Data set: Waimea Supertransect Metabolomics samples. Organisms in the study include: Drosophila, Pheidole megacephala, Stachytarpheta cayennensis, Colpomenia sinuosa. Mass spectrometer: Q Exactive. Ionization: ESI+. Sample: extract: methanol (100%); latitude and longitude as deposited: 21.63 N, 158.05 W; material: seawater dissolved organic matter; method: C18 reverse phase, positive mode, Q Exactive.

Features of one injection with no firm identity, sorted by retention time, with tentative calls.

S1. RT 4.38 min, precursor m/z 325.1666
143.0163	71
159.1171	58	C12H15+
171.0111	100
173.0963	67	C12H13O+
177.0911	60	C11H13O2+
187.1118	65	C13H15O+
191.1070	61	C12H15O2+
205.0863	63	C12H13O3+
205.1222	57	C13H17O2+
215.1068	54	C14H15O2+
219.1021	78	C13H15O3+
229.1225	51	C15H17O2+ (C2H8O4 lost)
233.1176	93	C14H17O3+ (C3H8O3 lost)
247.1330	89	C15H19O3+ (C2H6O3 lost)
275.1293	69	C16H19O4+ (CH6O2 lost)
293.1396	87	C16H21O5+ (CH4O lost)
307.0985	65
307.1560	60	C17H23O5+ (H2O lost)
What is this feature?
Likely formula C17H24O6 ([M+H]+, ion C17H25O6+). Estimated probability 0.86.

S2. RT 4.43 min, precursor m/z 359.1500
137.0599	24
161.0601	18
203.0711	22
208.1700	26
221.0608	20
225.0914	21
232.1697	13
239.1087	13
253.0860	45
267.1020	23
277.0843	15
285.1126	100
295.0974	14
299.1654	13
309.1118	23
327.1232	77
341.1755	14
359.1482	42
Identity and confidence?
Reads as metal adduct ion. Estimated probability 0.54.

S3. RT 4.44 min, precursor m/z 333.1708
179.0342	33	C9H7O4+
213.0914	32	C14H13O2+
213.1270	32
227.1061	42
241.1226	35	C16H17O2+ (C3H8O3 lost)
245.1279	32
255.1018	37	C16H15O3+ (C3H10O2 lost)
255.1383	56	C17H19O2+ (C2H6O3 lost)
273.0765	67
273.1133	35	C16H17O4+ (C3H8O lost)
273.1491	54	C17H21O3+ (C2H4O2 lost)
287.1648	44	C18H23O3+ (CH2O2 lost)
301.0718	42
301.1089	32
301.1412	38
315.1599	65	C19H23O4+ (H2O lost)
315.1967	38
333.1697	100	C19H25O5+ (precursor)
What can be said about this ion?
Ion formula probably C19H25O5+. Estimated probability 0.90.

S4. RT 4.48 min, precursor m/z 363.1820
187.1122	28	C13H15O+
211.1126	36	C15H15O+
215.1069	28	C14H15O2+
229.1225	29	C15H17O2+
243.1021	37	C15H15O3+
243.1385	42	C16H19O2+
257.1174	39	C16H17O3+
271.1333	42	C17H19O3+ (C3H8O3 lost)
285.1127	33	C17H17O4+ (C3H10O2 lost)
285.1492	54	C18H21O3+ (C2H6O3 lost)
299.1646	33	C19H23O3+ (CH2O2 + H2O lost)
303.1233	33	C17H19O5+ (C3H8O lost)
303.1598	42	C18H23O4+ (C2H4O2 lost)
313.1435	31	C19H21O4+ (CH6O2 lost)
317.1760	35	C19H25O4+ (CH2O2 lost)
331.1548	53	C19H23O5+ (CH4O lost)
345.1700	47	C20H25O5+ (H2O lost)
363.1815	100	C20H27O6+ (precursor)
Best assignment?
Likely formula C20H26O6 ([M+H]+, ion C20H27O6+). Estimated probability 0.90.

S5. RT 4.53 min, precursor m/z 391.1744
93.0707	18	C7H9+
119.0862	17	C9H11+
135.0811	19	C9H11O+
149.0236	100	C8H5O3+
211.1128	20	C15H15O+
225.1278	18	C16H17O+
243.1013	17	C15H15O3+
253.1240	21	C17H17O2+
271.1338	21	C17H19O3+
299.1295	19	C18H19O4+ (C3H8O3 lost)
313.1449	27	C19H21O4+ (C2H6O3 lost)
331.1558	21	C19H23O5+ (C2H4O2 lost)
341.1392	18	C20H21O5+ (CH6O2 lost)
345.1705	17	C20H25O5+ (CH2O2 lost)
359.1500	24	C20H23O6+ (CH4O lost)
373.1652	18	C21H25O6+ (H2O lost)
373.2047	24
391.1750	78	C21H27O7+ (precursor)
Best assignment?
Likely formula C21H26O7 ([M+H]+, ion C21H27O7+). Estimated probability 0.85.
Chance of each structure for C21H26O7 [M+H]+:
Salvinorin B, COC(=O)C1CC(O)C(=O)C2C1(C)CCC1C(=O)OC(c3ccoc3)CC12C 39%
COC1=CC(O)C2CC3OC(=O)CC4C(C)=C(OC)C(=O)C(C2(C)C1=O)C34C 15%
COC1=CCC2CC3OC(=O)CC4(O)C(C)=C(OC)C(=O)C(C2(C)C1=O)C34C (in silico) 5%
something else 41%

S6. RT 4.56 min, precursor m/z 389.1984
119.0859	22	C9H11+
121.1017	21	C9H13+
133.1014	23	C10H13+
135.0807	27	C9H11O+
159.0805	19	C11H11O+
269.1180	24	C17H17O3+
297.1134	27
311.1276	27	C19H19O4+ (C3H10O2 lost)
311.1650	33	C20H23O3+ (C2H6O3 lost)
325.1810	19	C21H25O3+ (CH2O2 + H2O lost)
329.1409	25	C19H21O5+ (C3H8O lost)
329.1768	23	C20H25O4+ (C2H4O2 lost)
357.1330	22
357.1726	32	C21H25O5+ (CH4O lost)
371.1476	29
371.1859	48	C22H27O5+ (H2O lost)
371.2239	19
389.1965	100	C22H29O6+ (precursor)
Identity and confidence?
Composition C22H29O6+; not identified further. A better scan would help confirm this. Estimated probability 0.94.

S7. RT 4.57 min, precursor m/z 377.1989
119.0861	29	C9H11+
187.1119	30	C13H15O+
229.1232	32	C15H17O2+
239.1076	37
257.1171	35	C16H17O3+
281.1544	29	C19H21O2+ (C2H8O4 lost)
285.1492	35	C18H21O3+ (C3H8O3 lost)
299.1285	47	C18H19O4+ (C3H10O2 lost)
299.1649	47	C19H23O3+ (C2H6O3 lost)
303.1602	32	C18H23O4+ (C3H6O2 lost)
317.1391	38	C18H21O5+ (C3H8O lost)
317.1754	29	C19H25O4+ (C2H4O2 lost)
327.1601	44	C20H23O4+ (CH6O2 lost)
341.1748	28	C21H25O4+ (2 H2O lost)
345.1361	34
345.1698	40	C20H25O5+ (CH4O lost)
359.1865	47	C21H27O5+ (H2O lost)
377.1963	100	C21H29O6+ (precursor)
Best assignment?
Likely formula C21H28O6 ([M+H]+, ion C21H29O6+). Estimated probability 0.86.

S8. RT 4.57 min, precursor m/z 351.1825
119.0861	61	C9H11+
171.1169	65	C13H15+
185.0962	64	C13H13O+
199.1122	67	C14H15O+
203.1067	68	C13H15O2+
231.1018	89	C14H15O3+
231.1375	71
241.1225	65	C16H17O2+
245.1173	72	C15H17O3+
259.0970	63
259.1333	100	C16H19O3+ (C3H8O3 lost)
273.1490	100	C17H21O3+ (C2H6O3 lost)
291.1234	74	C16H19O5+ (C3H8O lost)
291.1597	71	C17H23O4+ (C2H4O2 lost)
301.1437	73	C18H21O4+ (CH6O2 lost)
319.1544	90	C18H23O5+ (CH4O lost)
333.1705	85	C19H25O5+ (H2O lost)
351.1803	97	C19H27O6+ (precursor)
Annotation?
Likely formula C19H26O6 ([M+H]+, ion C19H27O6+). Estimated probability 0.87.

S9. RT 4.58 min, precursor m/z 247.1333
83.0499	5	C5H7O+
109.1017	7	C8H13+
119.0859	5	C9H11+
124.0873	43
137.0963	21	C9H13O+
145.1015	4	C11H13+
147.0806	17	C10H11O+
159.0807	4	C11H11O+ (C4H8O2 lost)
159.1169	4	C12H15+ (C3H4O3 lost)
163.0755	4	C10H11O2+ (C5H8O lost)
173.0963	8	C12H13O+ (C3H6O2 lost)
173.1326	4	C13H17+ (C2H2O3 lost)
187.1121	8	C13H15O+ (C2H4O2 lost)
201.1276	8	C14H17O+ (CH2O2 lost)
205.1226	24	C13H17O2+ (C2H2O lost)
229.0757	21
229.1224	11	C15H17O2+ (H2O lost)
247.1325	100	C15H19O3+ (precursor)
Which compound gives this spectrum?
Composition C15H19O3+; not identified further. Estimated probability 0.99.

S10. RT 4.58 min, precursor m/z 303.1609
147.0806	27	C10H11O+
171.0804	45	C12H11O+
173.0967	30	C12H13O+
187.1126	26	C13H15O+
201.0915	24	C13H13O2+
201.1273	26	C14H17O+
215.1072	31	C14H15O2+ (C4H8O2 lost)
215.1431	27	C15H19O+ (C3H4O3 lost)
225.0919	28	C15H13O2+ (C3H10O2 lost)
225.1274	30	C16H17O+ (C2H6O3 lost)
229.1222	25	C15H17O2+ (C3H6O2 lost)
243.1000	49
243.1385	47	C16H19O2+ (C2H4O2 lost)
253.1254	24
257.1539	43	C17H21O2+ (CH2O2 lost)
285.1136	27
285.1505	33	C18H21O3+ (H2O lost)
303.1618	100	C18H23O4+ (precursor)
Which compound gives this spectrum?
Composition C18H23O4+; not identified further. Estimated probability 0.99.

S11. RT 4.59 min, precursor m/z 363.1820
91.0549	33	C7H7+
107.0860	30	C8H11+
187.1122	30	C13H15O+
211.1122	32	C15H15O+
225.1284	32	C16H17O+
229.1228	30	C15H17O2+
243.1387	33	C16H19O2+
257.1540	39	C17H21O2+
271.1337	30	C17H19O3+ (C3H8O3 lost)
285.1494	48	C18H21O3+ (C2H6O3 lost)
303.1231	33	C17H19O5+ (C3H8O lost)
303.1601	37	C18H23O4+ (C2H4O2 lost)
313.1443	33	C19H21O4+ (CH6O2 lost)
317.1756	35	C19H25O4+ (CH2O2 lost)
331.1549	53	C19H23O5+ (CH4O lost)
345.1700	49	C20H25O5+ (H2O lost)
345.2077	31
363.1798	100	C20H27O6+ (precursor)
Annotation?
Likely formula C20H26O6 ([M+H]+, ion C20H27O6+). Estimated probability 0.87.

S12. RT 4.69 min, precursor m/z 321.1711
159.1171	34	C12H15+
173.0963	47	C12H13O+
187.1120	45	C13H15O+
201.0911	50	C13H13O2+
201.1278	56	C14H17O+
215.1078	39	C14H15O2+
229.0865	35
229.1230	42	C15H17O2+ (C3H8O3 lost)
243.1023	42	C15H15O3+ (C3H10O2 lost)
243.1381	63	C16H19O2+ (C2H6O3 lost)
247.1333	43	C15H19O3+ (C3H6O2 lost)
261.1132	64	C15H17O4+ (C3H8O lost)
261.1493	63	C16H21O3+ (C2H4O2 lost)
271.1335	33	C17H19O3+ (CH6O2 lost)
289.1088	36
289.1443	72	C17H21O4+ (CH4O lost)
303.1597	48	C18H23O4+ (H2O lost)
321.1700	100	C18H25O5+ (precursor)
What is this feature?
Likely formula C18H24O5 ([M+H]+, ion C18H25O5+). Estimated probability 0.83.

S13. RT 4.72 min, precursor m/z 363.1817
107.0860	27	C8H11+
225.1276	34	C16H17O+
229.1217	27
243.1014	29	C15H15O3+
243.1383	32	C16H19O2+
253.1232	26	C17H17O2+
257.1169	29	C16H17O3+
257.1538	35	C17H21O2+
271.1336	44	C17H19O3+ (C3H8O3 lost)
285.1494	51	C18H21O3+ (C2H6O3 lost)
303.1254	30	C17H19O5+ (C3H8O lost)
303.1598	40	C18H23O4+ (C2H4O2 lost)
313.1438	26	C19H21O4+ (CH6O2 lost)
317.1752	30	C19H25O4+ (CH2O2 lost)
331.1185	26
331.1549	48	C19H23O5+ (CH4O lost)
345.1699	41	C20H25O5+ (H2O lost)
363.1797	100	C20H27O6+ (precursor)
Best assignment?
Likely formula C20H26O6 ([M+H]+, ion C20H27O6+). Estimated probability 0.88.

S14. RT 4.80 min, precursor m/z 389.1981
119.0861	21	C9H11+
133.1015	21	C10H13+
135.0805	24	C9H11O+
145.1014	25	C11H13+
161.0961	22	C11H13O+
175.1117	20	C12H15O+
187.1118	21	C13H15O+
269.1539	22	C18H21O2+
297.1134	21
297.1490	25	C19H21O3+ (C3H8O3 lost)
311.1651	36	C20H23O3+ (C2H6O3 lost)
329.1448	20
329.1729	23
357.1378	20
357.1702	25	C21H25O5+ (CH4O lost)
371.1857	34	C22H27O5+ (H2O lost)
371.2250	22
389.1954	100	C22H29O6+ (precursor)
What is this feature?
Likely formula C22H28O6 ([M+H]+, ion C22H29O6+). A better scan would help confirm this. Estimated probability 0.70.

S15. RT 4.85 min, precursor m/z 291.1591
157.1015	40	C12H13+
171.1170	39	C13H15+
189.0911	37	C12H13O2+
189.1283	42	C13H17O+
199.0755	44
199.1126	38	C14H15O+ (C3H8O3 lost)
203.1072	35	C13H15O2+ (C4H8O2 lost)
213.0910	31	C14H13O2+ (C3H10O2 lost)
213.1276	35	C15H17O+ (C2H6O3 lost)
217.0850	32
217.1220	42
231.1001	77
231.1373	71
245.1535	37	C16H21O2+ (CH2O2 lost)
259.0983	43
259.1334	57	C16H19O3+ (CH4O lost)
273.1501	47	C17H21O3+ (H2O lost)
291.1606	100	C17H23O4+ (precursor)
Best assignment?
Composition C17H23O4+; not identified further. Estimated probability 1.00.

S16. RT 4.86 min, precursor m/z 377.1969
95.0863	31	C7H11+
107.0858	35	C8H11+
133.1014	33	C10H13+
225.1284	35	C16H17O+
239.1435	34	C17H19O+
243.1384	32	C16H19O2+
257.1542	40	C17H21O2+
271.1339	34	C17H19O3+
285.1490	42	C18H21O3+ (C3H8O3 lost)
299.1289	33	C18H19O4+ (C3H10O2 lost)
299.1653	54	C19H23O3+ (C2H6O3 lost)
317.1391	41	C18H21O5+ (C3H8O lost)
317.1759	35	C19H25O4+ (C2H4O2 lost)
327.1599	46	C20H23O4+ (CH6O2 lost)
345.1701	57	C20H25O5+ (CH4O lost)
359.1858	48	C21H27O5+ (H2O lost)
359.2232	30
377.1953	100	C21H29O6+ (precursor)
Annotation?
Likely formula C21H28O6 ([M+H]+, ion C21H29O6+). Likely class: Prenol lipids. Estimated probability 0.82.

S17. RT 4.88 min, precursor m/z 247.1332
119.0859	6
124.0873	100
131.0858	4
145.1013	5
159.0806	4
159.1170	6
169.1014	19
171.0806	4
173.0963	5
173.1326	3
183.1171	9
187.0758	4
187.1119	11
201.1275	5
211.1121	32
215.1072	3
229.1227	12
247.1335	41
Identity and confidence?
Composition C15H19O3+; not identified further.

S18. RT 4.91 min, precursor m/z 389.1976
95.0498	21	C6H7O+
107.0861	21	C8H11+
109.0653	21	C7H9O+
119.0860	21	C9H11+
121.1016	20	C9H13+
133.1014	22	C10H13+
227.1074	20	C15H15O2+
237.1284	21	C17H17O+
283.1340	21	C18H19O3+
297.1492	27	C19H21O3+ (C3H8O3 lost)
311.1651	31	C20H23O3+ (C2H6O3 lost)
329.1750	25	C20H25O4+ (C2H4O2 lost)
339.1595	26	C21H23O4+ (CH6O2 lost)
357.1329	24
357.1707	37	C21H25O5+ (CH4O lost)
371.1847	33
371.2256	27
389.1952	100	C22H29O6+ (precursor)
Which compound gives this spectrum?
Ion formula probably C22H29O6+. Estimated probability 0.58.

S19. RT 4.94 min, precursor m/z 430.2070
93.0705	25	C7H9+
95.0134	7	C5H3O2+
99.0446	8	C5H7O2+
107.0860	10	C8H11+
121.1016	31	C9H13+
127.0394	68	C6H7O3+
137.0236	11	C7H5O3+
149.0966	8	C10H13O+
155.0342	35	C7H7O4+
167.1070	10	C10H15O2+
169.0498	40	C8H9O4+
177.0913	6	C11H13O2+
183.0290	15	C8H7O5+
197.0448	100	C9H9O5+
201.0396	17	C8H9O6+
349.1280	6	C18H21O7+ (C2H11NO2 lost)
363.1812	6
381.1518	10
Annotation?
Likely formula C20H28O9 ([M+NH4]+, ion C20H32NO9+). Estimated probability 0.73.

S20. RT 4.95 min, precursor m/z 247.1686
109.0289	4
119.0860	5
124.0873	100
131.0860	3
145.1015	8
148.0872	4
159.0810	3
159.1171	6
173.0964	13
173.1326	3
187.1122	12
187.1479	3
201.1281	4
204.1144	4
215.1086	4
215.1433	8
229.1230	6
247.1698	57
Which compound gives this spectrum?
Composition C16H23O2+; not identified further.

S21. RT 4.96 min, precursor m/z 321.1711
109.1016	34	C8H13+
121.1015	35	C9H13+
159.1168	34	C12H15+
173.0970	44	C12H13O+
173.1328	37	C13H17+
183.1176	38	C14H15+
187.1123	63	C13H15O+
201.0915	42	C13H13O2+
201.1277	72	C14H17O+
215.1075	41	C14H15O2+
229.0867	45
229.1226	71	C15H17O2+ (C3H8O3 lost)
243.1384	52	C16H19O2+ (C2H6O3 lost)
247.1329	35	C15H19O3+ (C3H6O2 lost)
261.1492	78	C16H21O3+ (C2H4O2 lost)
289.1442	85	C17H21O4+ (CH4O lost)
303.1594	37	C18H23O4+ (H2O lost)
321.1695	100	C18H25O5+ (precursor)
What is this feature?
Likely formula C18H24O5 ([M+H]+, ion C18H25O5+). Estimated probability 0.83.

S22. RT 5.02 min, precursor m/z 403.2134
81.0706	22	C6H9+
95.0861	23	C7H11+
105.0705	20	C8H9+
119.0862	22	C9H11+
121.1019	20	C9H13+
123.0811	19	C8H11O+
133.1018	22	C10H13+
161.0967	23	C11H13O+
189.0914	40	C12H13O2+
209.0452	20	C10H9O5+
325.1810	30	C21H25O3+ (C2H6O3 lost)
343.1540	24	C20H23O5+ (C3H8O lost)
343.1917	22	C21H27O4+ (C2H4O2 lost)
371.1493	22
371.1865	28	C22H27O5+ (CH4O lost)
385.1961	25
385.2392	24
403.2114	100	C23H31O6+ (precursor)
Best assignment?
Composition C23H31O6+; not identified further. A better scan would help confirm this. Estimated probability 0.97.

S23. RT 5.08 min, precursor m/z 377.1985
81.0708	18	C6H9+
107.0860	17	C8H11+
119.0859	18	C9H11+
133.1015	17	C10H13+
229.1238	18	C15H17O2+
239.1441	19	C17H19O+
243.1384	19	C16H19O2+
257.1170	18	C16H17O3+
257.1533	29	C17H21O2+
281.1548	18	C19H21O2+ (C2H8O4 lost)
285.1493	33	C18H21O3+ (C3H8O3 lost)
299.1648	32	C19H23O3+ (C2H6O3 lost)
303.1598	21	C18H23O4+ (C3H6O2 lost)
317.1769	23	C19H25O4+ (C2H4O2 lost)
327.1597	24	C20H23O4+ (CH6O2 lost)
345.1720	39	C20H25O5+ (CH4O lost)
359.1858	24	C21H27O5+ (H2O lost)
377.1957	100	C21H29O6+ (precursor)
Identity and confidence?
Ion formula probably C21H29O6+. Estimated probability 0.74.

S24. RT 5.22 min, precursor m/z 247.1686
124.0873	100
131.0858	7	C10H11+
145.1014	7	C11H13+
148.0873	4
155.0857	2
159.0807	27	C11H11O+ (C5H12O lost)
159.1168	4
160.0885	19	C11H12O+•
161.0967	3
165.1138	3
173.0964	21	C12H13O+ (C4H10O lost)
173.1326	4
187.1122	11	C13H15O+ (C3H8O lost)
187.1483	6	C14H19+ (C2H4O2 lost)
197.1325	4	C15H17+ (CH6O2 lost)
215.1434	33	C15H19O+ (CH4O lost)
219.1378	4
247.1696	33	C16H23O2+ (precursor)
What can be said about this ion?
Composition C16H23O2+; not identified further. Estimated probability 0.99.

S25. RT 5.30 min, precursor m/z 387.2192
81.0708	10	C6H9+
95.0864	11	C7H11+
107.0864	11	C8H11+
119.0867	11	C9H11+
143.0863	10	C11H11+
145.1022	12	C11H13+
213.0931	13	C14H13O2+
253.1234	14	C17H17O2+
267.1396	13	C18H19O2+
281.1188	14
295.1347	13
309.1863	12	C21H25O2+ (C2H6O3 lost)
327.1606	14	C20H23O4+ (C3H8O lost)
327.1974	11	C21H27O3+ (C2H4O2 lost)
355.1548	11
355.1912	17	C22H27O4+ (CH4O lost)
369.2059	13	C23H29O4+ (H2O lost)
387.2173	100	C23H31O5+ (precursor)
Best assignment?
Ion formula probably C23H31O5+. A better scan would help confirm this. Estimated probability 0.72.
